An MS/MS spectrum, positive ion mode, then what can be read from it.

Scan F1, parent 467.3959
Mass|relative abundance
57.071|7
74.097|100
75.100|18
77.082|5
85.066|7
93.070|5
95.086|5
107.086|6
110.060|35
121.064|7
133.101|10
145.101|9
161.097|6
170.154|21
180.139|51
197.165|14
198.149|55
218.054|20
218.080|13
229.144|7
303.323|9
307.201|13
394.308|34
By mass alone: 170.154 C10H20NO+, 145.101 C11H13+, 110.060 C6H8NO+, 107.086 C8H11+, 95.086 C7H11+, 93.070 C7H9+, 74.097 C4H12N+. Tentative formulas, best first: C26H51N4O3+ 0.39. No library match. RT 431 s.

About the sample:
Source given for the study: environmental samples
Mass spectrometer: Q Exactive HF
Preparation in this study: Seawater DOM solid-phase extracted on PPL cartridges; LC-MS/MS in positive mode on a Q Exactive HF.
Study design: Dissolved organic matter extracted from seawater by PPL solid-phase extraction was profiled by untargeted LC-MS/MS in positive mode. Samples include ocean casts and shipboard incubation experiments (E1-E3) with time zero and final or later time points.
Sample metadata: extract: PPL solid-phase extraction; setting: incubation experiment E1; material: seawater dissolved organic matter; method: LC-MS/MS positive mode, Q Exactive HF
Study: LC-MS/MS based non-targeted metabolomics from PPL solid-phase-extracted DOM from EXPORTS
